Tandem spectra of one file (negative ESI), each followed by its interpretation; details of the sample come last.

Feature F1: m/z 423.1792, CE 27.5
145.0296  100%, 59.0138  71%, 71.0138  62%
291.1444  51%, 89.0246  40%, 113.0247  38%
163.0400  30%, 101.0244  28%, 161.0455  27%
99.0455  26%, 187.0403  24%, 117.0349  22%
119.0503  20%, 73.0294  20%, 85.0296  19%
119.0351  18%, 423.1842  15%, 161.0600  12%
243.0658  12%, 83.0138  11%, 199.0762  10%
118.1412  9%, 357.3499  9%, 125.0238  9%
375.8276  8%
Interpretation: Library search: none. No confident formula. By mass alone: 113.0247 C5H5O3-, 101.0244 C4H5O3-, 99.0455 C5H7O2-, 89.0246 C3H5O3-, 85.0296 C4H5O2-, 83.0138 C4H3O2-, 73.0294 C3H5O2-, 71.0138 C3H3O2-, 59.0138 C2H3O2-. Possible markers: 113.0247 (hexuronic acid or hexose fragment), 89.0246 (lactate).

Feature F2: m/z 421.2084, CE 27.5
101.0245  100% [C4H5O3-], 145.0297  67% [C9H5O2-], 113.0246  52% [C5H5O3-]
117.0348  23% [C8H5O-], 85.0296  15% [C4H5O2-], 163.0404  13% [C9H7O3-]
277.1230  13%, 146.0824  12%, 119.0504  10% [C8H7O-]
59.0139  8% [C2H3O2-], 71.0139  8% [C3H3O2-], 57.0345  7% [C3H5O-]
319.1755  5%, 187.0401  5% [C11H7O3-], 146.0331  3%
217.1202  3%
Interpretation: C19H33O10-; most likely C19H34O10 as [M-H]-. No structure assigned. (p = 0.72).

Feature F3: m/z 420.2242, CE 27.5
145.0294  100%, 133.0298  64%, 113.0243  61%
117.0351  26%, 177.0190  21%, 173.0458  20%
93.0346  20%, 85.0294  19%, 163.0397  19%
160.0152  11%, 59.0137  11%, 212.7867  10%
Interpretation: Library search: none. No confident formula. By mass alone: 113.0243 C5H5O3-, 93.0346 C6H5O-, 85.0294 C4H5O2-, 59.0137 C2H3O2-. Possible markers: 113.0243 (hexuronic acid or hexose fragment), 93.0346 (phenolate).

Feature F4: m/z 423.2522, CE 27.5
255.2333  100% [C16H31O2-], 78.9592  13% [O3P-], 423.2520  12% [C20H40O7P- precursor]
167.0121  10% [C4H8O5P-], 110.9854  9% [CH4O4P-], 256.2370  6%
185.0219  3%
Interpretation: [M-H]- of C20H41O7P; a weak lead is CCCCCCCCCCCCCCCC(=O)OCC(O)COP(=O)(O)OC or something close to it. Likely class: Glycerophospholipids. (p = 0.56).
Possible structures for C20H41O7P [M-H]- (probability): CCCCCCCCCCCCCCCC(=O)OCC(O)COP(=O)(O)OC (56%); CCCCCCCCCCCCCCCC(=O)OC(CO)COP(=O)(O)OC (in silico) (4%); (2-methoxy-3-phosphonooxypropyl) hexadecanoate, CCCCCCCCCCCCCCCC(=O)OCC(COP(=O)(O)O)OC (4%); other (36%)

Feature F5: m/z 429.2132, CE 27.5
59.0139  100% [C2H3O2-]
Interpretation: C21H33O9-; most likely C21H34O9 as [M-H]-. No structure assigned. (p = 0.80).

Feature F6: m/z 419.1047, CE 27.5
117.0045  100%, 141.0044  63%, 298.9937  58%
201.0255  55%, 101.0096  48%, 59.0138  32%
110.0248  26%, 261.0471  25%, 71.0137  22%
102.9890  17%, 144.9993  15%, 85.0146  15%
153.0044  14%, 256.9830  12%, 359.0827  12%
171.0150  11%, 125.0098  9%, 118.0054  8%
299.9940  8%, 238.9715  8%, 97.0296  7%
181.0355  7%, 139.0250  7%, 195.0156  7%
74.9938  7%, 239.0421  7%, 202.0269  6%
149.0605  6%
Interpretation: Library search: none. No confident formula. By mass alone: 110.0248 C5H4NO2-, 97.0296 C5H5O2-, 71.0137 C3H3O2-, 59.0138 C2H3O2-.

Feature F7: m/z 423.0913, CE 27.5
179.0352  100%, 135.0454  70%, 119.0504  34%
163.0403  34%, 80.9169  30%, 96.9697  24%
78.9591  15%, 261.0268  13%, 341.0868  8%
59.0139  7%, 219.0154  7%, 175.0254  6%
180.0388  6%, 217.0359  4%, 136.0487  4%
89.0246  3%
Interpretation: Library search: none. Formula candidates: C12H24O14P- 0.90. If C12H24O14P-: fragment formulas: 341.0868 C8H22O12P-, 261.0268 C9H9O9-, 219.0154 C7H7O8-, 179.0352 C9H7O4-, 175.0254 C6H7O6-, 163.0403 C9H7O3-, 135.0454 C8H7O2-, 119.0504 C8H7O-, 96.9697 H2O4P-, 78.9591 O3P-, 59.0139 C2H3O2-.

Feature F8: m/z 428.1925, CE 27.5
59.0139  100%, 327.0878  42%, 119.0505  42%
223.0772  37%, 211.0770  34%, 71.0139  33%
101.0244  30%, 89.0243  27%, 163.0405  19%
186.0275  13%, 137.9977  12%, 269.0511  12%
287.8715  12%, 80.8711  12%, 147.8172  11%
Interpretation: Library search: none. Formula candidates: C20H30NO9- 0.86. If C20H30NO9-: main product ions: 223.0772 C15H11O2-, 211.0770 C14H11O2-, 163.0405 C9H7O3-, 119.0505 C8H7O-, 101.0244 C4H5O3-, 89.0243 C3H5O3-, 71.0139 C3H3O2-, 59.0139 C2H3O2-.

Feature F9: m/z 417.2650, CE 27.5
145.0297  100% [C9H5O2-], 417.2650  22% [C25H37O5- precursor], 117.0348  17% [C8H5O-]
271.2282  9% [C16H31O3-], 119.0504  7% [C8H7O-], 163.0403  5% [C9H7O3-]
146.0332  4%
Interpretation: Likely O=C(O)CCCCCCCCCCCCCCCOC(=O)C=Cc1ccc(O)cc1 or a close isomer (C25H38O5, [M-H]-). Likely class: Cinnamic acids and derivatives. (p = 0.75).
Possible structures for C25H38O5 [M-H]- (probability): O=C(O)CCCCCCCCCCCCCCCOC(=O)C=Cc1ccc(O)cc1 (75%); other (25%)

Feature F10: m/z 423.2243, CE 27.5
291.1815  100% [C14H27O6-], 71.0139  51% [C3H3O2-], 101.0245  48% [C4H5O3-]
161.0458  28% [C6H9O5-], 85.0296  25% [C4H5O2-], 59.0138  25% [C2H3O2-]
113.0246  21% [C5H5O3-], 73.0295  19% [C3H5O2-], 145.0297  15% [C9H5O2-]
83.0140  12% [C4H3O2-], 89.0246  9% [C3H5O3-], 99.0089  9% [C4H3O3-]
292.1851  7%, 423.2237  7% [C19H35O10- precursor], 159.0303  5% [C6H7O5-]
55.0188  5% [C3H3O-], 187.0401  5% [C11H7O3-], 117.0347  4%
95.0140  4%, 133.0296  4%, 57.0345  3%
Interpretation: [M-H]- of C19H36O10; a weak lead is CCCCCCCCOC1OC(COC2OCC(O)C(O)C2O)C(O)C(O)C1O or something close to it. Likely class: Fatty Acyls. (p = 0.70).

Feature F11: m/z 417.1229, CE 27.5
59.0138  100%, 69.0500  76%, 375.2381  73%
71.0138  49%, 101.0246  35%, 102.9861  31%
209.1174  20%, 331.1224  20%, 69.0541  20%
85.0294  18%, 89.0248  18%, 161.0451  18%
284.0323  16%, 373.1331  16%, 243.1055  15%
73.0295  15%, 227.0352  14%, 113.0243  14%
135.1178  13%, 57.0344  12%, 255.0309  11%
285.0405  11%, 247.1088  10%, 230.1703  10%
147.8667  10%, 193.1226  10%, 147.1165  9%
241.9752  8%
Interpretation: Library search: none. No confident formula. Losses from the precursor: CO2 to 373.1331, C3H2O3 to 331.1224. By mass alone: 135.1178 C10H15-, 113.0243 C5H5O3-, 101.0246 C4H5O3-, 89.0248 C3H5O3-, 85.0294 C4H5O2-, 73.0295 C3H5O2-, 71.0138 C3H3O2-, 59.0138 C2H3O2-, 57.0344 C3H5O-. Possible markers: 89.0248 (lactate).

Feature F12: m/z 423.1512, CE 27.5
113.0246  100% [C5H5O3-], 71.0138  41% [C3H3O2-], 243.0352  23%
59.0137  14% [C2H3O2-], 69.0346  11% [C4H5O-], 89.0246  10% [C3H5O3-]
325.0423  9% [C10H13O12-], 195.0152  9% [C5H7O8-], 341.0190  8%
141.0051  7% [C2H5O7-], 261.0257  7% [C9H9O9-], 144.1038  6%
201.0264  6% [C4H9O9-], 68.9984  6% [C3HO2-], 101.0097  5%
119.0504  5% [C8H7O-], 93.0348  5% [C6H5O-], 149.1583  5%
282.1543  5%, 363.0808  5%, 135.1278  5%
55.0187  5% [C3H3O-], 210.9909  4%, 74.9813  4%
152.0936  4%
Interpretation: Ion formula probably C17H27O12-. (p = 0.84).

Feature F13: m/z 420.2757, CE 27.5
121.0296  100% [C7H5O2-], 420.2757  48% [C24H38NO5- precursor], 159.8601  12%
127.8705  7%
Interpretation: Ion formula probably C24H38NO5-. (p = 0.71).

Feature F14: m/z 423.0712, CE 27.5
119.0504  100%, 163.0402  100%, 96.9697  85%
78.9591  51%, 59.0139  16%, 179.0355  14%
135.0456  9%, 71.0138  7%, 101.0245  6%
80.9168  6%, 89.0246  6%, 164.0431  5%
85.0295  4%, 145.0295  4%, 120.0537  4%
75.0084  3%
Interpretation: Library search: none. Formula candidates: C15H20O12P- 0.23; C16H16N4O8P- 0.10. By mass alone: 101.0245 C4H5O3-, 89.0246 C3H5O3-, 71.0138 C3H3O2-, 59.0139 C2H3O2-.

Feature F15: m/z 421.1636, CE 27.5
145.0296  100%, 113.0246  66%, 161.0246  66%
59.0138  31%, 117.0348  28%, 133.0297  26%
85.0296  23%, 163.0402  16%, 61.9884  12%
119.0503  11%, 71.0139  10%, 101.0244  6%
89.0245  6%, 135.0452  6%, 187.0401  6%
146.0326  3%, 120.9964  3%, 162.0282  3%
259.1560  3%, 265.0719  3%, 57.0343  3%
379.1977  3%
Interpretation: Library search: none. No confident formula. By mass alone: 113.0246 C5H5O3-, 101.0244 C4H5O3-, 89.0245 C3H5O3-, 85.0296 C4H5O2-, 71.0139 C3H3O2-, 59.0138 C2H3O2-. Possible markers: 113.0246 (hexuronic acid or hexose fragment).

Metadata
Species named by the depositors: Lygodium japonicum
Acquired on: Q Exactive
Project: Reference metabolome of Lygodium japonicum, several tissues, redundant spectra removed
